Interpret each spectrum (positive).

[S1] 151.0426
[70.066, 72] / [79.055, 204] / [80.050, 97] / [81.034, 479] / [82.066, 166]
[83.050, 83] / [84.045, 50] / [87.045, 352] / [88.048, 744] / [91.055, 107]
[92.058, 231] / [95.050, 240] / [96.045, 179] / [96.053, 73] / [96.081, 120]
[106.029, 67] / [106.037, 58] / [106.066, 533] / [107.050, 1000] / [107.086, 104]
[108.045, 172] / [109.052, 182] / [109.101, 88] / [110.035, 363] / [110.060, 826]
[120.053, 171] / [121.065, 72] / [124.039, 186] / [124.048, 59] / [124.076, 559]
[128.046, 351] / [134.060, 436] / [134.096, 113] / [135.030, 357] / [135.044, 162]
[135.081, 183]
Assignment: Low-mass fragments fit 87.045 C4H7O2+. RT = 3.4 min

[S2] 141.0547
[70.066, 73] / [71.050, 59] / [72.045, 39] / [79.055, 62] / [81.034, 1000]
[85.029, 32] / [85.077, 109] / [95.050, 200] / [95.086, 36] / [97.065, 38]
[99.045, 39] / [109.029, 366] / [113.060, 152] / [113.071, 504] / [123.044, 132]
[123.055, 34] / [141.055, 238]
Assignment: Likely formula C7H8O3 ([M+H]+, ion C7H9O3+). (p = 0.81). RT = 3.4 min.
Assigned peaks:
71.050 C4H7O+
79.055 C6H7+
81.034 C5H5O+
95.050 C6H7O+
109.029 C6H5O2+
113.060 C6H9O2+
123.044 C7H7O2+
141.055 C7H9O3+ (precursor)

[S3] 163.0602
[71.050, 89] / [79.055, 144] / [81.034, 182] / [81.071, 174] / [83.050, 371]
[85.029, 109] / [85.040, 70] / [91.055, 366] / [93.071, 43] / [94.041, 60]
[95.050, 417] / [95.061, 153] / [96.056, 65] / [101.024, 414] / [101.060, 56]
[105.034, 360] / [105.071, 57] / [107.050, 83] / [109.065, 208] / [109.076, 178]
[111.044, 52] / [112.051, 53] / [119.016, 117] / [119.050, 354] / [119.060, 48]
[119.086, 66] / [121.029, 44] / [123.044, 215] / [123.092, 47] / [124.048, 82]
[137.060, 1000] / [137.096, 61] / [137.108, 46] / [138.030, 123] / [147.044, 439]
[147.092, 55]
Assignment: The ion is C6H11O5+. A better scan would help confirm this. Some main peaks are unassigned, so the spectrum may be mixed. RT = 3.4 min

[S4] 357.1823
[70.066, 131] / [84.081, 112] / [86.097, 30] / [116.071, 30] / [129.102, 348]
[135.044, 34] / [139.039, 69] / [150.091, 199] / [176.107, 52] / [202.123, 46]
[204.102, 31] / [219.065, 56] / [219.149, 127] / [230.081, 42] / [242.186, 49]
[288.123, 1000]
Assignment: Low-mass fragments fit 150.091 C9H12NO+, 139.039 C7H7O3+, 129.102 C6H13N2O+, 84.081 C5H10N+. RT = 3.5 min

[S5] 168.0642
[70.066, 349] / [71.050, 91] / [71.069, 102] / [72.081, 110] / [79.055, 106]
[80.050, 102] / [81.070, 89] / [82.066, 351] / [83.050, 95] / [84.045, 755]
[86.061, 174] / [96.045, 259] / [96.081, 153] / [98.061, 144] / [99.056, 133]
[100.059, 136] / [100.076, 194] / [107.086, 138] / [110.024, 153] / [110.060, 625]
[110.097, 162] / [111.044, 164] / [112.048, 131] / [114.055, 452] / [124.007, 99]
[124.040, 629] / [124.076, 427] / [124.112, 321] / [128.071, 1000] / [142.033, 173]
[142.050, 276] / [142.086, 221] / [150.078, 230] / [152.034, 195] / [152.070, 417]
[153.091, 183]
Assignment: Low-mass fragments fit 152.070 C8H10NO2+, 142.050 C6H8NO3+, 128.071 C6H10NO2+, 124.076 C7H10NO+, 124.040 C6H6NO2+, 114.055 C5H8NO2+, 111.044 C6H7O2+, 110.060 C6H8NO+, 110.024 C5H4NO2+, 100.076 C5H10NO+, 99.056 C4H7N2O+, 98.061 C5H8NO+, 96.081 C6H10N+, 96.045 C5H6NO+, 86.061 C4H8NO+, 84.045 C4H6NO+, 83.050 C5H7O+, 81.070 C6H9+, 80.050 C5H6N+, 79.055 C6H7+. Commonly read as 84.045 (glutamate or glutamine fragment), though other structures fit. RT = 3.5 min

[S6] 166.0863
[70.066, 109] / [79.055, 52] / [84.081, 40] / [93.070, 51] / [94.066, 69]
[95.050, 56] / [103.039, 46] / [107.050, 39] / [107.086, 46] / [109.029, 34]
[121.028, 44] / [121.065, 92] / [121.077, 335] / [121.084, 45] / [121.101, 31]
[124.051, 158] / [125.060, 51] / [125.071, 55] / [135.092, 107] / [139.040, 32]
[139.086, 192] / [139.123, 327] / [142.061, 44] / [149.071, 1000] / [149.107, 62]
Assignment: Likely formula C9H11NO2 ([M+H]+, ion C9H12NO2+). Some main peaks are unassigned, so the spectrum may be mixed. RT = 3.3 min

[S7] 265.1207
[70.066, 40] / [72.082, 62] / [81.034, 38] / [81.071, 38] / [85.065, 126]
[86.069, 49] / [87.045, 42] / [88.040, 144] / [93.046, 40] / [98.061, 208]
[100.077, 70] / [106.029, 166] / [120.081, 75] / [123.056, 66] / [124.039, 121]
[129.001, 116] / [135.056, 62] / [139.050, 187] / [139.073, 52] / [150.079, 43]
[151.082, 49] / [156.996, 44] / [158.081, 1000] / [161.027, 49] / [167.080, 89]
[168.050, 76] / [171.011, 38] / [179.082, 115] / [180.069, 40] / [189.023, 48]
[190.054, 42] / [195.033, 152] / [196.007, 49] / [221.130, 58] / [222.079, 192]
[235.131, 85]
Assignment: Low-mass fragments fit 158.081 C7H12NO3+, 123.056 C6H7N2O+, 120.081 C8H10N+, 98.061 C5H8NO+, 88.040 C3H6NO2+. RT = 3.3 min

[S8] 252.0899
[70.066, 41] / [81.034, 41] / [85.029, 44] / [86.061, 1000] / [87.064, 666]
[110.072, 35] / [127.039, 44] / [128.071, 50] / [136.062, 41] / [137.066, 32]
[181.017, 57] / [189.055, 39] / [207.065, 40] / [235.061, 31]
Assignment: Best ion formula, uncertain: C9H18NO5S+. (p = 0.60). RT = 3.5 min.
Assigned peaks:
70.066 C4H8N+
81.034 C5H5O+
85.029 C4H5O2+
86.061 C4H8NO+
127.039 C6H7O3+
128.071 C6H10NO2+
181.017 C5H9O5S+

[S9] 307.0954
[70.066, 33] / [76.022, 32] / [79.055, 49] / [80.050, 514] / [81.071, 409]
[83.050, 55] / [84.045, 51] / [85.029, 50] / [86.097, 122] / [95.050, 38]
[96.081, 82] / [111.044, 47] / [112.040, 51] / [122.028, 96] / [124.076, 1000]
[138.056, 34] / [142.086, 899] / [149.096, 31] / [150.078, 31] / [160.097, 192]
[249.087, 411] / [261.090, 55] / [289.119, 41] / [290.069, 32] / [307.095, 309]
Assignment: Likely formula C11H18N2O6S ([M+H]+, ion C11H19N2O6S+). Class: Carboxylic acids and derivatives. (p = 0.84). RT = 3.4 min.
Assigned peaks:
79.055 C6H7+
80.050 C5H6N+
81.071 C6H9+
83.050 C5H7O+
84.045 C4H6NO+
85.029 C4H5O2+
86.097 C5H12N+
96.081 C6H10N+
111.044 C6H7O2+
112.040 C5H6NO2+
122.028 C3H8NO2S+
124.076 C7H10NO+
142.086 C7H12NO2+
160.097 C7H14NO3+
307.095 C11H19N2O6S+ (precursor)

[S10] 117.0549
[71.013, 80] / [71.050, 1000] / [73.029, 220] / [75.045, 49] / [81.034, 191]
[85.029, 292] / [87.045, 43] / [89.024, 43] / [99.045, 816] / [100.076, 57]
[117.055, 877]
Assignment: Likely formula C5H8O3 ([M+H]+, ion C5H9O3+). (p = 0.75). RT = 3.4 min.
Assigned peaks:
71.013 C3H3O2+
71.050 C4H7O+
73.029 C3H5O2+
75.045 C3H7O2+
81.034 C5H5O+
85.029 C4H5O2+
87.045 C4H7O2+
89.024 C3H5O3+
99.045 C5H7O2+
117.055 C5H9O3+ (precursor)

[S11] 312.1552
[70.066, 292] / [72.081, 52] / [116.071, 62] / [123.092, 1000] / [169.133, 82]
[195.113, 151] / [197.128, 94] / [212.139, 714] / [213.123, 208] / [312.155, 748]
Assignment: Best ion formula, uncertain: C14H22N3O5+. Another ion of the same compound would help confirm this. (p = 0.85). RT = 3.4 min.
Assigned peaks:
70.066 C4H8N+
72.081 C4H10N+
116.071 C5H10NO2+
123.092 C7H11N2+
169.133 C9H17N2O+
195.113 C10H15N2O2+
197.128 C10H17N2O2+
212.139 C10H18N3O2+
213.123 C10H17N2O3+
312.155 C14H22N3O5+ (precursor)

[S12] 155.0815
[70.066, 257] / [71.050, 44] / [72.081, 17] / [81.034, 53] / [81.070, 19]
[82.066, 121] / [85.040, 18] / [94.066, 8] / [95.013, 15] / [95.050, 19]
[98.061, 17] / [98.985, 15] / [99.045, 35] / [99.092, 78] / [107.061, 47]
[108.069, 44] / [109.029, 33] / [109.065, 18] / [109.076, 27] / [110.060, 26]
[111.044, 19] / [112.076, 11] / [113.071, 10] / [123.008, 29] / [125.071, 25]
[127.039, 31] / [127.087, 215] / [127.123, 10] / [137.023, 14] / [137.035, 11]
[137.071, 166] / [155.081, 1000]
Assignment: [M+H]+ of C7H10N2O2; probably Cyclo-prolylglycine, O=C1NCC(=O)N2CCCC12 or a near isomer. (p = 0.74). RT = 3.5 min.
Assigned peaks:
70.066 C4H8N+
71.050 C4H7O+
72.081 C4H10N+
81.034 C5H5O+
81.070 C6H9+
82.066 C5H8N+
85.040 C3H5N2O+
95.013 C5H3O2+
95.050 C6H7O+
98.061 C5H8NO+
99.045 C5H7O2+
99.092 C5H11N2+
107.061 C6H7N2+
108.069 C6H8N2+•
109.029 C6H5O2+
109.076 C6H9N2+
110.060 C6H8NO+
111.044 C6H7O2+
112.076 C6H10NO+
113.071 C5H9N2O+
125.071 C6H9N2O+
127.087 C6H11N2O+
137.071 C7H9N2O+
155.081 C7H11N2O2+ (precursor)
Structure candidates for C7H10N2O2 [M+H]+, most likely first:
Cyclo-prolylglycine, O=C1NCC(=O)N2CCCC12 (0.46)
3-propylidenepiperazine-2,5-dione, CCC=C1NC(=O)CNC1=O (0.04)
something else (0.50)

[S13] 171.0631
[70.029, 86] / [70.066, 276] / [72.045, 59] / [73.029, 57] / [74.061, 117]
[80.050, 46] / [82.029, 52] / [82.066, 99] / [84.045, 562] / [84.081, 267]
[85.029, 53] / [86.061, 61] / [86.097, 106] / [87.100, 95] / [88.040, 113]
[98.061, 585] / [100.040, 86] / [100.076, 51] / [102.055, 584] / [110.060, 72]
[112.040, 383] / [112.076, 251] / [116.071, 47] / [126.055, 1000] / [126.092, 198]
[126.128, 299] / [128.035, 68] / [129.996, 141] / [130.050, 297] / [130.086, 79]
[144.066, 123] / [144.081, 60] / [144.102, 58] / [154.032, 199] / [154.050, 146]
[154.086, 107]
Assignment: Low-mass fragments fit 130.050 C5H8NO3+, 128.035 C5H6NO3+, 126.055 C6H8NO2+, 112.040 C5H6NO2+, 102.055 C4H8NO2+, 100.040 C4H6NO2+, 98.061 C5H8NO+, 73.029 C3H5O2+. RT = 3.4 min

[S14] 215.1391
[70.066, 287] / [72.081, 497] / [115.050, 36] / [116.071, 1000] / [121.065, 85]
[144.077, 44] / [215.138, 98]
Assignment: [M+H]+ of C10H18N2O3; probably Valylproline, CC(C)C(N)C(=O)N1CCCC1C(=O)O or a near isomer. (p = 0.75). RT = 3.5 min.
Assigned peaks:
70.066 C4H8N+
72.081 C4H10N+
116.071 C5H10NO2+
121.065 C8H9O+
215.138 C10H19N2O3+ (precursor)
Structure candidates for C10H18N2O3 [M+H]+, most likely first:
Valylproline, CC(C)C(N)C(=O)N1CCCC1C(=O)O (0.75)
something else (0.25)

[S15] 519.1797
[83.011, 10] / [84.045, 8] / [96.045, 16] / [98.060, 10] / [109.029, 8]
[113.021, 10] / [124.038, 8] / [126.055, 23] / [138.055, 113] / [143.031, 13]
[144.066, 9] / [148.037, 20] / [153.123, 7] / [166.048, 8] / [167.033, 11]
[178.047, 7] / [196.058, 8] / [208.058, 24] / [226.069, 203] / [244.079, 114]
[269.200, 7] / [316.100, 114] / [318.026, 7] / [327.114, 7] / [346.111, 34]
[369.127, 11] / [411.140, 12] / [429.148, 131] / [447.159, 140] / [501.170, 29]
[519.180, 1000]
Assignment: Likely (NAG)(NAM)-None, CC(=O)NC1C(OC2C(CO)OC(O)C(NC(C)=O)C2OC(C)C(=O)O)OC(CO)C(O)C1O (C19H32N2O13, [M+Na]+). Class: Organooxygen compounds. (p = 0.75). RT = 3.4 min.
Assigned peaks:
83.011 C2H4NaO2+
84.045 C4H6NO+
96.045 C5H6NO+
98.060 C5H8NO+
113.021 C3H6NaO3+
124.038 C4H7NNaO2+
126.055 C6H8NO2+
138.055 C7H8NO2+
143.031 C4H8NaO4+
144.066 C6H10NO3+
148.037 C6H7NNaO2+
167.033 C6H8NaO4+
208.058 C8H11NNaO4+
226.069 C8H13NNaO5+
244.079 C8H15NNaO6+
316.100 C11H19NNaO8+
346.111 C12H21NNaO9+
369.127 C14H22N2NaO8+
411.140 C18H23N2O9+
429.148 C16H26N2NaO10+
447.159 C16H28N2NaO11+
501.170 C19H30N2NaO12+
519.180 C19H32N2NaO13+ (precursor)
Structure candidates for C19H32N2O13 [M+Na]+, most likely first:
(NAG)(NAM)-None, CC(=O)NC1C(OC2C(CO)OC(O)C(NC(C)=O)C2OC(C)C(=O)O)OC(CO)C(O)C1O (0.75)
CC(=O)NC(C=O)C(OC(C)C(=O)O)C(OC1OC(CO)C(O)C(O)C1NC(C)=O)C(O)CO (0.10)
beta-MurNAc-(1->4)-GlcpNAc, CC(=O)NC1C(O)OC(CO)C(OC2OC(CO)C(O)C(OC(C)C(=O)O)C2NC(C)=O)C1O (0.03)
something else (0.12)

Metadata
Species named by the depositors: Streptomyces
MS platform: Q Exactive
Sample: genotype: wild type; extract: methanol
Dataset: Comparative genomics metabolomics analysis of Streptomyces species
